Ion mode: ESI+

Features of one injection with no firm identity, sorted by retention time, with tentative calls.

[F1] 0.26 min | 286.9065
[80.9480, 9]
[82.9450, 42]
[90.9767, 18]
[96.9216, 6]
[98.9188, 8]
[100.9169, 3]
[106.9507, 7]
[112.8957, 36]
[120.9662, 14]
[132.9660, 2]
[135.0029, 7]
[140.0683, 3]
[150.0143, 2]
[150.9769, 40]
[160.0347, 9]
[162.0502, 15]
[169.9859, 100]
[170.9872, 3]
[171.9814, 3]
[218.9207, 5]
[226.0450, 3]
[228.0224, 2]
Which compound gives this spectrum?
Reads as inorganic or metal-containing ion.

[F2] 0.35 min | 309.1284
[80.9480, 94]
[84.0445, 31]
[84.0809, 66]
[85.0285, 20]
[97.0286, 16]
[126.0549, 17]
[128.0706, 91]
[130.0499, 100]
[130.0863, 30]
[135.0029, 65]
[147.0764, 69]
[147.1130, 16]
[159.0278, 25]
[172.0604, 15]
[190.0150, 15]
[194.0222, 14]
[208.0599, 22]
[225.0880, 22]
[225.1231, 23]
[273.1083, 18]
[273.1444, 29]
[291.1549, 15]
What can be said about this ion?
Tentative composition C11H21N2O8+.
Peak assignments: 273.1083 = C11H17N2O6+ | 225.0880 = C10H13N2O4+ | 208.0599 = C10H10NO4+ | 172.0604 = C7H10NO4+ | 147.1130 = C6H15N2O2+ | 147.0764 = C5H11N2O3+ | 135.0029 = C2H3N2O5+ | 130.0863 = C6H12NO2+ | 130.0499 = C5H8NO3+ | 128.0706 = C6H10NO2+ | 126.0549 = C6H8NO2+ | 97.0286 = C5H5O2+ | 85.0285 = C4H5O2+ | 84.0809 = C5H10N+ | 84.0445 = C4H6NO+

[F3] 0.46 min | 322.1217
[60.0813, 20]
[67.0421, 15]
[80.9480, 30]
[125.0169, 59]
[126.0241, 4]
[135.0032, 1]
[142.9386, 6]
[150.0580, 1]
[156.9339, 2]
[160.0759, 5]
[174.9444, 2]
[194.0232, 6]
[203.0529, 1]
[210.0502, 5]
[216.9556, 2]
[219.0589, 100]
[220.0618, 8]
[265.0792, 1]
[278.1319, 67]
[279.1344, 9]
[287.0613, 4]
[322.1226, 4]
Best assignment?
Precursor loses CO2 to 278.1319. Tentative formulas, best first: C15H20N3O3S+ 0.80. Top candidate: [M+H]+ of C15H19N3O3S. If C15H20N3O3S+: fragment formulas: 278.1319 C14H20N3OS+, 219.0589 C11H11N2OS+, 160.0759 C10H10NO+, 125.0169 C5H5N2S+, 60.0813 C3H10N+.

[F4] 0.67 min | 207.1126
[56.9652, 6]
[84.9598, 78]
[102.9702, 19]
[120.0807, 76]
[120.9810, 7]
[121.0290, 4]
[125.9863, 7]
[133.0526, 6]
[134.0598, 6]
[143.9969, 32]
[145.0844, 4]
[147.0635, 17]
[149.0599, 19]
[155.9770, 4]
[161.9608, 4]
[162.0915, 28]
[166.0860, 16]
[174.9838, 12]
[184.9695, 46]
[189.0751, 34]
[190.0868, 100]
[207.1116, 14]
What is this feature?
Tentatively Phenylalanine, NC(Cc1ccccc1)C(=O)O (C9H11NO2, [M+CH3CN+H]+). This ion alone may not settle the call.
Peak assignments: 207.1116 = C11H15N2O2+ (precursor) | 190.0868 = C11H12NO2+ | 166.0860 = C9H12NO2+ | 162.0915 = C10H12NO+ | 149.0599 = C9H9O2+ | 134.0598 = C8H8NO+ | 121.0290 = C7H5O2+ | 120.0807 = C8H10N+

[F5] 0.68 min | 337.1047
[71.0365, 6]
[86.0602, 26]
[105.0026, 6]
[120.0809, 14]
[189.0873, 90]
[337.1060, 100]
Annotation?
Low-mass fragments fit 120.0809 C8H10N+, 86.0602 C4H8NO+. Commonly read as 120.0809 (phenylalanine immonium), though other structures fit.

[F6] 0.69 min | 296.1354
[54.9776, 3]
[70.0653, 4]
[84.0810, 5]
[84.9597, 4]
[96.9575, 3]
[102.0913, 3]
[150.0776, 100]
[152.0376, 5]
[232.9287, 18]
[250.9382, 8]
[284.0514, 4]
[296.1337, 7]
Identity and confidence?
Tentative composition C12H18N5O4+.
Candidates for C12H17N5O4 [M+H]+, with the chance of each: N(6),2'-O-dimethyladenosine, CNc1ncnc2c1ncn2C1OC(CO)C(O)C1OC 0.11 | none of these 0.89
Peak assignments: 296.1337 = C12H18N5O4+ (precursor) | 150.0776 = C6H8N5+ | 84.0810 = C5H10N+ | 70.0653 = C4H8N+

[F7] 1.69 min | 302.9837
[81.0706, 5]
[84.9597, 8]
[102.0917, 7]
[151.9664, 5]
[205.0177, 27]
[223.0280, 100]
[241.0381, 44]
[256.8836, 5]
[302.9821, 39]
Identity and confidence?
Precursor loses SO3 to 223.0280. Low-mass fragments fit 102.0917 C5H12NO+.

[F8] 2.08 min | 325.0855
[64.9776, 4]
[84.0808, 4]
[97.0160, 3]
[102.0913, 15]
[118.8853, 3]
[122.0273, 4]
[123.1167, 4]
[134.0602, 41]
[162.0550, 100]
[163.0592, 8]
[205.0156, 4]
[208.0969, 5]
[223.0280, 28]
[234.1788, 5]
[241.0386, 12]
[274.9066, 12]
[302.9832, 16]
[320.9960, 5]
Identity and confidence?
Ion C14H17N2O5S+, likely [M+H]+ of C14H16N2O5S; structure open.
Peak assignments: 208.0969 = C11H14NO3+ | 162.0550 = C9H8NO2+ | 134.0602 = C8H8NO+ | 102.0913 = C5H12NO+ | 84.0808 = C5H10N+

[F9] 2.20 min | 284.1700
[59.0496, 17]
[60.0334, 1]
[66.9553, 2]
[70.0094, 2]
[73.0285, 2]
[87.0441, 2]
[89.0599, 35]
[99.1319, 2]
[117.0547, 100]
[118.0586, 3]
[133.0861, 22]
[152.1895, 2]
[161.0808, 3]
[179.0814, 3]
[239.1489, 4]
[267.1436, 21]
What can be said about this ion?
Tentatively COC(=O)COCCOCCOCCOCCO (C11H22O7, [M+NH4]+). Class: Carboxylic acids and derivatives.
Candidates for C11H22O7 [M+NH4]+, with the chance of each: COC(=O)COCCOCCOCCOCCO 0.68 | none of these 0.32
Peak assignments: 267.1436 = C11H23O7+ | 133.0861 = C6H13O3+ | 117.0547 = C5H9O3+ | 89.0599 = C4H9O2+ | 59.0496 = C3H7O+

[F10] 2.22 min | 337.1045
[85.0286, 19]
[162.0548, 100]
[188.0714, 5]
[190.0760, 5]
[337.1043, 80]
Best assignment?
The ion is C18H18NaO5+. This ion alone may not settle the call. Some main peaks are unassigned, so the spectrum may be mixed.

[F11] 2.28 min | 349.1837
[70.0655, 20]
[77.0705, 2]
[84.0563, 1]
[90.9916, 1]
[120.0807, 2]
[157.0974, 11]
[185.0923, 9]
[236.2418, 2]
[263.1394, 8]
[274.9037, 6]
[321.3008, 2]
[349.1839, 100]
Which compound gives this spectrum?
Low-mass fragments fit 157.0974 C7H13N2O2+, 120.0807 C8H10N+, 77.0705 C2H9N2O+, 70.0655 C4H8N+. Commonly read as 70.0655 (proline immonium), though other structures fit.

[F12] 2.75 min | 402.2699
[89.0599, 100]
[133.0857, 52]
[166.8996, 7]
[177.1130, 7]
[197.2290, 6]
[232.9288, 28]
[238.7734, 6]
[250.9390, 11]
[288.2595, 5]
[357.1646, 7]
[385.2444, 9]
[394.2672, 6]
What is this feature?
[M+NH4]+ of C17H36O9, probably COCCOCCOCCOCCOCCOCCOCCOCCO. Class: Organooxygen compounds. A better scan would help confirm this.
Candidates for C17H36O9 [M+NH4]+, with the chance of each: COCCOCCOCCOCCOCCOCCOCCOCCO 0.72 | none of these 0.28
Peak assignments: 385.2444 = C17H37O9+ | 177.1130 = C8H17O4+ | 133.0857 = C6H13O3+ | 89.0599 = C4H9O2+

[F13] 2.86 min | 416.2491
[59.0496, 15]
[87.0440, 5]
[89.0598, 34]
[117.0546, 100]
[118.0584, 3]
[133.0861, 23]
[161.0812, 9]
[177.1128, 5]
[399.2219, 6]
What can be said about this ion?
[M+NH4]+ of C17H34O10, probably COC(=O)COCCOCCOCCOCCOCCOCCOCCO. Class: Carboxylic acids and derivatives.
Candidates for C17H34O10 [M+NH4]+, with the chance of each: COC(=O)COCCOCCOCCOCCOCCOCCOCCO 0.70 | O=C(O)CCOCCOCCOCCOCCOCCOCCOCCO 0.04 | none of these 0.26
Peak assignments: 399.2219 = C17H35O10+ | 177.1128 = C8H17O4+ from *CCOCCOCCOCCO | 161.0812 = C7H13O4+ | 133.0861 = C6H13O3+ from *CCOCCOCCO | 117.0546 = C5H9O3+ | 89.0598 = C4H9O2+ from *CCOCCO | 87.0440 = C4H7O2+ | 59.0496 = C3H7O+

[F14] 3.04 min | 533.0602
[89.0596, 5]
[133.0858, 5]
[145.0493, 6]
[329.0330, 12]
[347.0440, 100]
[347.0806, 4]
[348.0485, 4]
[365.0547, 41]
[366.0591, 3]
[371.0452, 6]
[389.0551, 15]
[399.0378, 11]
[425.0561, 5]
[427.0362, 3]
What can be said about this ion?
Low-mass fragments fit 133.0858 C6H13O3+, 89.0596 C4H9O2+.

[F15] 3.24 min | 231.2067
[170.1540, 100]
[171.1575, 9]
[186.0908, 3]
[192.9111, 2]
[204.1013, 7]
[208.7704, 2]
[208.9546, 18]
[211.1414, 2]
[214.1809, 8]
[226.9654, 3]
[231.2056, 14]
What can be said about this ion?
Tentative composition C12H27N2O2+. The call may need more than this one scan.
Candidates for C12H26N2O2 [M+H]+, with the chance of each: N-[2-(2-hydroxyethylamino)ethyl]octanamide, CCCCCCCC(=O)NCCNCCO 0.11 | none of these 0.89
Peak assignments: 231.2056 = C12H27N2O2+ (precursor) | 214.1809 = C12H24NO2+ | 170.1540 = C10H20NO+

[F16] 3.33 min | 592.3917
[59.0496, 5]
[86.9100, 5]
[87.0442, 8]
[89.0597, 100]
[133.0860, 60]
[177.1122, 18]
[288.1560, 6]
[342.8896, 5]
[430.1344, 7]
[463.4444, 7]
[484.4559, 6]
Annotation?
Ion C26H58NO13+, likely [M+NH4]+ of C26H54O13; structure open. Class: Organooxygen compounds.
Candidates for C26H54O13 [M+NH4]+, with the chance of each: CCOCCOCCOCCOCCOCCOCCOCCOCCOCCOCCOCCOCCO 0.16 | OCCOCCOCCOCCOCCOCCCCOCCOCCOCCOCCOCCOCCO 0.09 | none of these 0.75
Peak assignments: 177.1122 = C8H17O4+ | 133.0860 = C6H13O3+ | 89.0597 = C4H9O2+ | 87.0442 = C4H7O2+ | 59.0496 = C3H7O+

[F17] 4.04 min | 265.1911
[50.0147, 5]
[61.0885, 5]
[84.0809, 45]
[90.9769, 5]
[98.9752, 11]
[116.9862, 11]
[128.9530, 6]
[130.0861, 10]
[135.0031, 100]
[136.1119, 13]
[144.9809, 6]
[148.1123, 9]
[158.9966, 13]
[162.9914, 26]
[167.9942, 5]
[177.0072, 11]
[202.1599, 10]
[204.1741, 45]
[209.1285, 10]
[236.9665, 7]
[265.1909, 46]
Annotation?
Precursor loses C4H8 to 209.1285. Low-mass fragments fit 148.1123 C10H14N+, 136.1119 C9H14N+, 130.0861 C6H12NO2+, 84.0809 C5H10N+. Commonly read as 84.0809 (lysine or pipecolate immonium), though other structures fit.

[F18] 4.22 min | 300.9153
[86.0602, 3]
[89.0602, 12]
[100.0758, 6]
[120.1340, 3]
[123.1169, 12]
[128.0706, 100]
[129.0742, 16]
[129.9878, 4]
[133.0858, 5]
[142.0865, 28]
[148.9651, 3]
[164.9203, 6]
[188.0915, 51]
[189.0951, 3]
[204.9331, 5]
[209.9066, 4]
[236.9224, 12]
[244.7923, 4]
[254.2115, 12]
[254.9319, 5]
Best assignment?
Low-mass fragments fit 100.0758 C5H10NO+, 89.0602 C4H9O2+.

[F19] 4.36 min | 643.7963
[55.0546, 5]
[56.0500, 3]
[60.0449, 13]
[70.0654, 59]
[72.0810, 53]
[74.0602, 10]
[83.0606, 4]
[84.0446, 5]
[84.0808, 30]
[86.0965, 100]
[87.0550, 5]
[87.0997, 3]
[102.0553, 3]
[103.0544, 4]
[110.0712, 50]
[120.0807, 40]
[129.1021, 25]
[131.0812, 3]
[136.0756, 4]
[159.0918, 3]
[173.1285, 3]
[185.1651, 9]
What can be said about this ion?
Low-mass fragments fit 129.1021 C6H13N2O+, 120.0807 C8H10N+, 110.0712 C5H8N3+, 86.0965 C5H12N+, 84.0808 C5H10N+, 74.0602 C3H8NO+, 72.0810 C4H10N+, 70.0654 C4H8N+, 60.0449 C2H6NO+. Commonly read as 120.0807 (phenylalanine immonium), 110.0712 (histidine immonium), 86.0965 (leucine or isoleucine immonium), though other structures fit.

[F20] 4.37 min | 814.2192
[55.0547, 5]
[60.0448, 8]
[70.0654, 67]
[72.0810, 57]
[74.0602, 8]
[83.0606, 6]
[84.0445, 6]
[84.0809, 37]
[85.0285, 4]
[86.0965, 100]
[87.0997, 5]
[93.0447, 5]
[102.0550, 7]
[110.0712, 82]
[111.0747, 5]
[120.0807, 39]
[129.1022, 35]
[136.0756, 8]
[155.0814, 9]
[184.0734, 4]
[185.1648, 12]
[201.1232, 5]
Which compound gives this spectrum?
Low-mass fragments fit 155.0814 C7H11N2O2+, 136.0756 C8H10NO+, 129.1022 C6H13N2O+, 120.0807 C8H10N+, 110.0712 C5H8N3+, 102.0550 C4H8NO2+, 93.0447 C5H5N2+, 86.0965 C5H12N+, 84.0809 C5H10N+, 84.0445 C4H6NO+, 83.0606 C4H7N2+, 74.0602 C3H8NO+, 72.0810 C4H10N+, 70.0654 C4H8N+, 60.0448 C2H6NO+, 55.0547 C4H7+. Commonly read as 120.0807 (phenylalanine immonium), 110.0712 (histidine immonium), 84.0809 (lysine or pipecolate immonium), though other structures fit.

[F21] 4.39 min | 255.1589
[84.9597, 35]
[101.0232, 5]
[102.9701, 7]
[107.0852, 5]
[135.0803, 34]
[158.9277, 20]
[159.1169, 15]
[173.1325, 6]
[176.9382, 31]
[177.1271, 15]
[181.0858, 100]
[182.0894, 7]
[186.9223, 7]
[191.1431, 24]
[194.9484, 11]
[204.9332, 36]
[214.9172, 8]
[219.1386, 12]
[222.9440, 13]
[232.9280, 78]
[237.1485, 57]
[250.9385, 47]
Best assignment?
Ion C14H23O4+, likely [M+H]+ of C14H22O4; structure open. Some main peaks are unassigned, so the spectrum may be mixed.

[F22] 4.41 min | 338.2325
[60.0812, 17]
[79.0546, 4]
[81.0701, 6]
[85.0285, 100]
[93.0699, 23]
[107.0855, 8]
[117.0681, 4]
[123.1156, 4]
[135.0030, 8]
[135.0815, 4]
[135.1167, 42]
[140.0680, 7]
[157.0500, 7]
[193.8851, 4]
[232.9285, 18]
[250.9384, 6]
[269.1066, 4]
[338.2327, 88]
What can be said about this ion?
Ion C19H32NO4+, likely [M+H]+ of C19H31NO4; structure open.
Peak assignments: 338.2327 = C19H32NO4+ (precursor) | 157.0500 = C7H9O4+ | 135.1167 = C10H15+ | 107.0855 = C8H11+ | 93.0699 = C7H9+ | 85.0285 = C4H5O2+ | 81.0701 = C6H9+ | 79.0546 = C6H7+ | 60.0812 = C3H10N+
